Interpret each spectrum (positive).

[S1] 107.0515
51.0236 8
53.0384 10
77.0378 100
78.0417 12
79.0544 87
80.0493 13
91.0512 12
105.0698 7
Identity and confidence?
Low-mass fragments fit 51.0236 C4H3+. No confident formula. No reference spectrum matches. Elutes at 18.4 min.

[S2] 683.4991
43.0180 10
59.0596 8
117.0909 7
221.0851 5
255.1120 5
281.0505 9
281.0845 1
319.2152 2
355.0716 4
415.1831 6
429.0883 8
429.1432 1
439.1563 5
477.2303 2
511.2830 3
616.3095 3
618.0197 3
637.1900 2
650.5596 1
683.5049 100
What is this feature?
Low-mass fragments fit 117.0909 C6H13O2+, 59.0596 C2H7N2+, 43.0180 C2H3O+. No confident formula. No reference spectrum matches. Elutes at 18.5 min.

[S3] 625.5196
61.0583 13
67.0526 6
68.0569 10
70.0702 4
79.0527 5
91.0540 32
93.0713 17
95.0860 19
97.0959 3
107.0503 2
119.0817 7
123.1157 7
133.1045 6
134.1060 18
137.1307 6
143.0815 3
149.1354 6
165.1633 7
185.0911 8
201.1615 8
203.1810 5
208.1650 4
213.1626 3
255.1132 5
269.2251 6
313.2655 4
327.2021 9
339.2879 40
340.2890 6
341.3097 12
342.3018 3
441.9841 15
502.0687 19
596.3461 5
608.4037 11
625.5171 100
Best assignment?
Best ion formula, uncertain: C41H69O4+. Elutes at 18.5 min.

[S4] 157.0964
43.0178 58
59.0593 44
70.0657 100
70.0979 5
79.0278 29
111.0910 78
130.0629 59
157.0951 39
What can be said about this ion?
Likely formula C7H12N2O2 ([M+H]+, ion C7H13N2O2+). This scan alone may not settle the call. Confidence 0.75. Elutes at 18.6 min.
Possible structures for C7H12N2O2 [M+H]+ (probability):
  4-Homoectoine, CC1=NCCCC(C(=O)O)N1 (0.15)
  something else (0.85)
Peak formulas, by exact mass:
  m/z 43.0178 C2H3O+
  m/z 59.0593 C2H7N2+
  m/z 70.0657 C4H8N+
  m/z 111.0910 C6H11N2+

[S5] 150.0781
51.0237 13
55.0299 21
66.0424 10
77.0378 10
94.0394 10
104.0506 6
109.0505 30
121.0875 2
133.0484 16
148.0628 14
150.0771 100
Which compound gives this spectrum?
Low-mass fragments fit 94.0394 C4H4N3+, 77.0378 C6H5+, 55.0299 C2H3N2+. No confident formula. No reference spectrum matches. Elutes at 18.7 min.

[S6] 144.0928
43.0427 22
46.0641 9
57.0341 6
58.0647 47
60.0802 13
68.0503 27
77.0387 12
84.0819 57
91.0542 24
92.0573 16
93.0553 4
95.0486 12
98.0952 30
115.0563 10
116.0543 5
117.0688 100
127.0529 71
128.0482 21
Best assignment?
Low-mass fragments fit 117.0688 C9H9+, 91.0542 C7H7+, 77.0387 C6H5+. Often a marker: 91.0542 (benzyl or tropylium); isomers are possible. No confident formula. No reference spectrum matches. Elutes at 18.8 min.

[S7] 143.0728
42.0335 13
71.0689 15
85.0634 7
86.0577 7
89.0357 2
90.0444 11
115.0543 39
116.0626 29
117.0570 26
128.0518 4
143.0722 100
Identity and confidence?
Precursor loses HCN to 116.0626. Low-mass fragments fit 115.0543 C9H7+. No confident formula. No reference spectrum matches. Elutes at 18.9 min.

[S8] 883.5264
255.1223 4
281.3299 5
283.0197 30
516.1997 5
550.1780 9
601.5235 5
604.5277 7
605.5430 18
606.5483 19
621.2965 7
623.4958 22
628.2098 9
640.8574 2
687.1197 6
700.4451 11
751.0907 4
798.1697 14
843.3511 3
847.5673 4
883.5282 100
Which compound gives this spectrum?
Best ion formula, uncertain: C45H81NaO13P+. Confidence 0.51. Elutes at 18.9 min.
Peak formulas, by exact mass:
  m/z 255.1223 C13H19O5+
  m/z 883.5282 C45H81NaO13P+ (precursor)

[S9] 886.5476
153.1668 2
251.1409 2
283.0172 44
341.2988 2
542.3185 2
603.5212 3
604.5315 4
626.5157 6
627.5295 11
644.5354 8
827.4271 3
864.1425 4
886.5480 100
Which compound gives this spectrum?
Best ion formula, uncertain: C45H83NaO13P+. What was isolated is the M+1 isotope of that ion. Confidence 0.50. Elutes at 18.9 min.

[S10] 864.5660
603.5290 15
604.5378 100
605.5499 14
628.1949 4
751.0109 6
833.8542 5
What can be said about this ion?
Best ion formula, uncertain: C45H84O13P+. What was isolated is the M+1 isotope of that ion. Elutes at 19.0 min.

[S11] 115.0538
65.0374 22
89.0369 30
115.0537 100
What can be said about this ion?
Best ion formula, uncertain: C9H7+. Possibly formed in the source. Elutes at 19.0 min.

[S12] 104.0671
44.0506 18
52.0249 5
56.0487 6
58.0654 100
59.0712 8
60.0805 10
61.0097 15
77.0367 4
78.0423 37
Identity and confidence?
No confident formula. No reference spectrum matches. Elutes at 19.1 min.

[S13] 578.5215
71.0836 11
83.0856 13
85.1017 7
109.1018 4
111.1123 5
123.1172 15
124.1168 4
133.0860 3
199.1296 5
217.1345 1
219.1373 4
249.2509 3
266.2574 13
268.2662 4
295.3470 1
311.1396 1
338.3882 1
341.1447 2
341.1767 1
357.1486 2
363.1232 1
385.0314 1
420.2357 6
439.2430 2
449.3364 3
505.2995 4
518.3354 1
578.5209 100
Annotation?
Low-mass fragments fit 133.0860 C6H13O3+, 123.1172 C9H15+, 109.1018 C8H13+, 85.1017 C6H13+, 83.0856 C6H11+. Often a marker: 133.0860 (polyethylene glycol unit); isomers are possible. No confident formula. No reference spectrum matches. Elutes at 19.1 min.

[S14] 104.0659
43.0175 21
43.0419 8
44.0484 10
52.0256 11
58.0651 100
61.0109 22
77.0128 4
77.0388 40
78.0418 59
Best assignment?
No confident formula. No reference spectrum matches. Elutes at 19.2 min.

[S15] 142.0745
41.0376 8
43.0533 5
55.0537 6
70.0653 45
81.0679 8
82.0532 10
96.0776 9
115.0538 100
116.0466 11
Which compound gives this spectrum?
Low-mass fragments fit 70.0653 C4H8N+. Often a marker: 70.0653 (proline immonium); isomers are possible. No confident formula. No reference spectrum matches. Elutes at 19.3 min.

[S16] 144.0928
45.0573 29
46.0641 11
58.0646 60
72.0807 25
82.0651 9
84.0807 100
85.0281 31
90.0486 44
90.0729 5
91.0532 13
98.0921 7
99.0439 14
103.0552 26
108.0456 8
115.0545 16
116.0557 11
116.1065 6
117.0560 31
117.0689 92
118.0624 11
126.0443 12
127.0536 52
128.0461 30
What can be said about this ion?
Low-mass fragments fit 117.0689 C9H9+, 115.0545 C9H7+. No confident formula. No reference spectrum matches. Elutes at 19.7 min.

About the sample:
Species: Homo sapiens
Instrument: 6545 Q-TOF LC/MS
Sample: dose: 10 uL injection
Title: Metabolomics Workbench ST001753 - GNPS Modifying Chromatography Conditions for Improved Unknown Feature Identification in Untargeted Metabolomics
